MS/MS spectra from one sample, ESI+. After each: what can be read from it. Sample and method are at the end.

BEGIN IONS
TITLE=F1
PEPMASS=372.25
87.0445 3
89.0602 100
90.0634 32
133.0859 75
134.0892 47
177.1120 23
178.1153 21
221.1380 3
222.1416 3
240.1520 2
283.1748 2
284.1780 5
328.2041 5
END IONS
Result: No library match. No confident formula. Fragments with one fitting formula: 89.0602 C4H9O2+. Often a marker: 89.0602 (polyethylene glycol unit); isomers are possible. RT 174 s.

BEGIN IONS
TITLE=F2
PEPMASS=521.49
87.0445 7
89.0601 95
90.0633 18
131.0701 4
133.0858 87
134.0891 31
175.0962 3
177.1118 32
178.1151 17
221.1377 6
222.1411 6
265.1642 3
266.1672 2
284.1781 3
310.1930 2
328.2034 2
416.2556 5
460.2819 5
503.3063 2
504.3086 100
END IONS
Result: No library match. No confident formula. Fragments with one fitting formula: 89.0601 C4H9O2+, 87.0445 C4H7O2+. Often a marker: 89.0601 (polyethylene glycol unit); isomers are possible. RT 197 s.

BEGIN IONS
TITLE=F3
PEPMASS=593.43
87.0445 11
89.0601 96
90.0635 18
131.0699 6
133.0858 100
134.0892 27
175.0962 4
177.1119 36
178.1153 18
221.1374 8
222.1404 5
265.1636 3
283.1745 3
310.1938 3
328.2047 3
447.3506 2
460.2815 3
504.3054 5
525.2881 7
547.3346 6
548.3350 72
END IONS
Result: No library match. No confident formula. Fragments with one fitting formula: 89.0601 C4H9O2+, 87.0445 C4H7O2+. Often a marker: 89.0601 (polyethylene glycol unit); isomers are possible. RT 197 s.

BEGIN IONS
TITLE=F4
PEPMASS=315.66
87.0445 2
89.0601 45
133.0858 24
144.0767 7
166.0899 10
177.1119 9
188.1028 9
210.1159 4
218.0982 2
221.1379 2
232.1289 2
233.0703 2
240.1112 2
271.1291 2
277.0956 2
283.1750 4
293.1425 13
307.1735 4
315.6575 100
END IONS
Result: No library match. No confident formula. Fragments with one fitting formula: 89.0601 C4H9O2+, 87.0445 C4H7O2+. Often a marker: 89.0601 (polyethylene glycol unit); isomers are possible. RT 204 s.

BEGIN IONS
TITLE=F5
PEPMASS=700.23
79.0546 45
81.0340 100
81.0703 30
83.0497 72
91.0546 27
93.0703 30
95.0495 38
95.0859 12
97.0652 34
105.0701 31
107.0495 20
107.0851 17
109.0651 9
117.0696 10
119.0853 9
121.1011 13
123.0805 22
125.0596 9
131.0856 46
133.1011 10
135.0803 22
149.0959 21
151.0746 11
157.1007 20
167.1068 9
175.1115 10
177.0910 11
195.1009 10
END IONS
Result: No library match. No confident formula. Fragments with one fitting formula: 157.1007 C12H13+, 149.0959 C10H13O+, 135.0803 C9H11O+, 131.0856 C10H11+, 125.0596 C7H9O2+, 123.0805 C8H11O+, 121.1011 C9H13+, 119.0853 C9H11+, 117.0696 C9H9+, 109.0651 C7H9O+, 107.0851 C8H11+, 107.0495 C7H7O+, 105.0701 C8H9+, 97.0652 C6H9O+, 95.0859 C7H11+, 95.0495 C6H7O+, 93.0703 C7H9+, 91.0546 C7H7+, 83.0497 C5H7O+, 81.0703 C6H9+, 81.0340 C5H5O+, 79.0546 C6H7+. Often a marker: 91.0546 (benzyl or tropylium); isomers are possible. RT 206 s.

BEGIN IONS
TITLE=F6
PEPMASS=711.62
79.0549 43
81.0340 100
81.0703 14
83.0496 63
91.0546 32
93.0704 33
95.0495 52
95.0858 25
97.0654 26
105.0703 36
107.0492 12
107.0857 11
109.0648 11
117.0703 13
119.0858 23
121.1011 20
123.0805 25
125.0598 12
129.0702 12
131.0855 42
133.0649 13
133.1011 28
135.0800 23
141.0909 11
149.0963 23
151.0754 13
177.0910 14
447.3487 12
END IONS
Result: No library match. No confident formula. Fragments with one fitting formula: 149.0963 C10H13O+, 141.0909 C8H13O2+, 131.0855 C10H11+, 129.0702 C10H9+, 125.0598 C7H9O2+, 123.0805 C8H11O+, 121.1011 C9H13+, 119.0858 C9H11+, 117.0703 C9H9+, 109.0648 C7H9O+, 107.0857 C8H11+, 107.0492 C7H7O+, 105.0703 C8H9+, 97.0654 C6H9O+, 95.0858 C7H11+, 95.0495 C6H7O+, 93.0704 C7H9+, 91.0546 C7H7+, 83.0496 C5H7O+, 81.0703 C6H9+, 81.0340 C5H5O+, 79.0549 C6H7+. Often a marker: 91.0546 (benzyl or tropylium); isomers are possible. RT 208 s.

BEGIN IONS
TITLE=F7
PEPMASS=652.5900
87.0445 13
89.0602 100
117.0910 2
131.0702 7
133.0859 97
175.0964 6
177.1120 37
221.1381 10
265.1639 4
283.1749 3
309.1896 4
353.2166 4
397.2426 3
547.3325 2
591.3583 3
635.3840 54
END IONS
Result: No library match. No confident formula. Fragments with one fitting formula: 131.0702 C6H11O3+, 89.0602 C4H9O2+, 87.0445 C4H7O2+. Often a marker: 89.0602 (polyethylene glycol unit); isomers are possible. RT 209 s.

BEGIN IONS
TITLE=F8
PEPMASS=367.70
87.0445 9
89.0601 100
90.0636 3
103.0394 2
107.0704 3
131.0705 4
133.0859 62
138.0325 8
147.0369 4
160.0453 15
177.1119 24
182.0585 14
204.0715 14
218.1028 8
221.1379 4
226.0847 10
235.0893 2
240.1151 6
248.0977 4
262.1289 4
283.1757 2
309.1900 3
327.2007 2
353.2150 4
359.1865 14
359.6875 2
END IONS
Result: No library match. No confident formula. Fragments with one fitting formula: 89.0601 C4H9O2+, 87.0445 C4H7O2+. Often a marker: 89.0601 (polyethylene glycol unit); isomers are possible. RT 212 s.

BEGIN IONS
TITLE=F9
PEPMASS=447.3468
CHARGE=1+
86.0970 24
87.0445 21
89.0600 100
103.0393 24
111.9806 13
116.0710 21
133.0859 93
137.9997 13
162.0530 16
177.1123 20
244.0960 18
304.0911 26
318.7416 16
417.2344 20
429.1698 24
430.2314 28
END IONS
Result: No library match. No confident formula. Fragments with one fitting formula: 116.0710 C5H10NO2+, 103.0393 C4H7O3+, 89.0600 C4H9O2+, 87.0445 C4H7O2+, 86.0970 C5H12N+. Often a marker: 89.0600 (polyethylene glycol unit), 86.0970 (leucine or isoleucine immonium); isomers are possible. RT 221 s.

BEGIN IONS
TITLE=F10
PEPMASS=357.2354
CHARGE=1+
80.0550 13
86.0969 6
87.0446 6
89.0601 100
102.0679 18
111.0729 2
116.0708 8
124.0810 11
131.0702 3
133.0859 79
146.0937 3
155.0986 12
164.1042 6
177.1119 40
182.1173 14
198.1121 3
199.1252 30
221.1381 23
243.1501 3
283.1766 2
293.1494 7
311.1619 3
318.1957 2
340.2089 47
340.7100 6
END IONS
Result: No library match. No confident formula. Fragments with one fitting formula: 116.0708 C5H10NO2+, 89.0601 C4H9O2+, 87.0446 C4H7O2+, 86.0969 C5H12N+. Often a marker: 89.0601 (polyethylene glycol unit); isomers are possible. RT 222 s.

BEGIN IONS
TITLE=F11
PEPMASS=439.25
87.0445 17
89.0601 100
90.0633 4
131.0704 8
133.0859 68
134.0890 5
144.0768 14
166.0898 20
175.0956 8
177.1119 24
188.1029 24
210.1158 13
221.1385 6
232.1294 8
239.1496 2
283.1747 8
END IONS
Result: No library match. No confident formula. Fragments with one fitting formula: 144.0768 C5H10N3O2+, 131.0704 C6H11O3+, 89.0601 C4H9O2+, 87.0445 C4H7O2+. Often a marker: 89.0601 (polyethylene glycol unit); isomers are possible. RT 225 s.

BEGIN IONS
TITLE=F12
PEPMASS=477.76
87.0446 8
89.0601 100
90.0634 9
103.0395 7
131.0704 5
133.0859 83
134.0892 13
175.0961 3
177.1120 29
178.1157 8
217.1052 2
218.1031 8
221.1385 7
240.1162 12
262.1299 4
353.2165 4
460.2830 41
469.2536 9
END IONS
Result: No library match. No confident formula. Fragments with one fitting formula: 131.0704 C6H11O3+, 103.0395 C4H7O3+, 89.0601 C4H9O2+, 87.0446 C4H7O2+. Often a marker: 89.0601 (polyethylene glycol unit); isomers are possible. RT 228 s.

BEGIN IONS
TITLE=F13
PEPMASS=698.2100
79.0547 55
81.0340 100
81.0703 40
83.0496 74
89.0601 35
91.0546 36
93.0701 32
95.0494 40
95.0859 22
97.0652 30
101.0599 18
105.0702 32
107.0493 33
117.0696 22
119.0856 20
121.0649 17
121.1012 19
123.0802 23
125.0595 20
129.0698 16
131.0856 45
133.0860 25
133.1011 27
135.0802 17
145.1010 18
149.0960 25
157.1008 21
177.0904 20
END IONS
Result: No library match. No confident formula. Fragments with one fitting formula: 157.1008 C12H13+, 149.0960 C10H13O+, 145.1010 C11H13+, 135.0802 C9H11O+, 131.0856 C10H11+, 129.0698 C10H9+, 125.0595 C7H9O2+, 123.0802 C8H11O+, 121.1012 C9H13+, 121.0649 C8H9O+, 119.0856 C9H11+, 117.0696 C9H9+, 107.0493 C7H7O+, 105.0702 C8H9+, 101.0599 C5H9O2+, 97.0652 C6H9O+, 95.0859 C7H11+, 95.0494 C6H7O+, 93.0701 C7H9+, 91.0546 C7H7+, 89.0601 C4H9O2+, 83.0496 C5H7O+, 81.0703 C6H9+, 81.0340 C5H5O+, 79.0547 C6H7+. Often a marker: 91.0546 (benzyl or tropylium), 89.0601 (polyethylene glycol unit); isomers are possible. RT 231 s.

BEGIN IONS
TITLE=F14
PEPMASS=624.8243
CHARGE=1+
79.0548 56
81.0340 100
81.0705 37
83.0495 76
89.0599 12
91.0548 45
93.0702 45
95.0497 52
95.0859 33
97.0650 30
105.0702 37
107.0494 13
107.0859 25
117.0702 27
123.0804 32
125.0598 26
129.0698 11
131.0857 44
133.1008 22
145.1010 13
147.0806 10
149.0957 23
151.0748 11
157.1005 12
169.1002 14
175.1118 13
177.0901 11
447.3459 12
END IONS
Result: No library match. No confident formula. Fragments with one fitting formula: 145.1010 C11H13+, 131.0857 C10H11+, 129.0698 C10H9+, 125.0598 C7H9O2+, 123.0804 C8H11O+, 117.0702 C9H9+, 107.0859 C8H11+, 107.0494 C7H7O+, 105.0702 C8H9+, 97.0650 C6H9O+, 95.0859 C7H11+, 95.0497 C6H7O+, 93.0702 C7H9+, 91.0548 C7H7+, 89.0599 C4H9O2+, 83.0495 C5H7O+, 81.0705 C6H9+, 81.0340 C5H5O+, 79.0548 C6H7+. Often a marker: 91.0548 (benzyl or tropylium); isomers are possible. RT 232 s.

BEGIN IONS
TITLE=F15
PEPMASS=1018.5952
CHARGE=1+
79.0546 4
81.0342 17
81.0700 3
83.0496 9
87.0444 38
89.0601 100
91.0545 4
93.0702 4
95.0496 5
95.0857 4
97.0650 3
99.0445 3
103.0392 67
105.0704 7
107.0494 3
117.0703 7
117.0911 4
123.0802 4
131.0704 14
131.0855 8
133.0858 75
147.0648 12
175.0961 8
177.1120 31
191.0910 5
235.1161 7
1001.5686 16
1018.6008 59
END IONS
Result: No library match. No confident formula. Fragments with one fitting formula: 131.0855 C10H11+, 131.0704 C6H11O3+, 117.0703 C9H9+, 105.0704 C8H9+, 103.0392 C4H7O3+, 89.0601 C4H9O2+, 87.0444 C4H7O2+, 83.0496 C5H7O+. Often a marker: 89.0601 (polyethylene glycol unit); isomers are possible. RT 234 s.

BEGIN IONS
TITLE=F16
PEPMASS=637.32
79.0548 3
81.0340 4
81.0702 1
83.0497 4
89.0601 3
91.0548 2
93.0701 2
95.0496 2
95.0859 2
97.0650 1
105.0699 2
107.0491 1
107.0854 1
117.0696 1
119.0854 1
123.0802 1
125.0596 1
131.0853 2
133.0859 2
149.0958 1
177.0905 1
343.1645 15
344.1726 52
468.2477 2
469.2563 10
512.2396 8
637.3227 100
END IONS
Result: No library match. No confident formula. Fragments with one fitting formula: 89.0601 C4H9O2+, 83.0497 C5H7O+, 81.0340 C5H5O+, 79.0548 C6H7+. RT 235 s.

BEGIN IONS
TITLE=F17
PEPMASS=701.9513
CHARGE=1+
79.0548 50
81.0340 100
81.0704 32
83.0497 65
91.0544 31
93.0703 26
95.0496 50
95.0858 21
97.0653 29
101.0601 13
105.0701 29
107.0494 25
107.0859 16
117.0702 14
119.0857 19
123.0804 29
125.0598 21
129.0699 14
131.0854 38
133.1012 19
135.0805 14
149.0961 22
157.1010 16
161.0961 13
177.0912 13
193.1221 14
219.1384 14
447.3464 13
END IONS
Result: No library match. No confident formula. Fragments with one fitting formula: 157.1010 C12H13+, 149.0961 C10H13O+, 135.0805 C9H11O+, 131.0854 C10H11+, 129.0699 C10H9+, 125.0598 C7H9O2+, 123.0804 C8H11O+, 119.0857 C9H11+, 117.0702 C9H9+, 107.0859 C8H11+, 107.0494 C7H7O+, 105.0701 C8H9+, 101.0601 C5H9O2+, 97.0653 C6H9O+, 95.0858 C7H11+, 95.0496 C6H7O+, 93.0703 C7H9+, 91.0544 C7H7+, 83.0497 C5H7O+, 81.0704 C6H9+, 81.0340 C5H5O+, 79.0548 C6H7+. Often a marker: 91.0544 (benzyl or tropylium); isomers are possible. RT 237 s.

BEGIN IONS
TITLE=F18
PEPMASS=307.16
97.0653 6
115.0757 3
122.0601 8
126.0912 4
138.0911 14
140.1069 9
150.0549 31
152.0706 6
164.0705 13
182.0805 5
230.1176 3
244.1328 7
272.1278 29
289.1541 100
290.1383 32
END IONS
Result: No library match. No confident formula. Fragments with one fitting formula: 140.1069 C8H14NO+, 138.0911 C8H12NO+, 122.0601 C7H8NO+, 97.0653 C6H9O+. RT 237 s.

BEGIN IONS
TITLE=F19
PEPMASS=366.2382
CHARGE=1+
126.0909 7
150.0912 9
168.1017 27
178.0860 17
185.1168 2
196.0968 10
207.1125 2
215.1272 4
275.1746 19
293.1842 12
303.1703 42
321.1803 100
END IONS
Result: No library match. No confident formula. Fragments with one fitting formula: 150.0912 C9H12NO+. RT 243 s.

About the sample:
Sample origin: Homo sapiens
Acquired on: Q Exactive
Material: feces
Method: Q Exactive
Dataset: AMG SeedGrant
Tags: fecal, American gut, uk gut
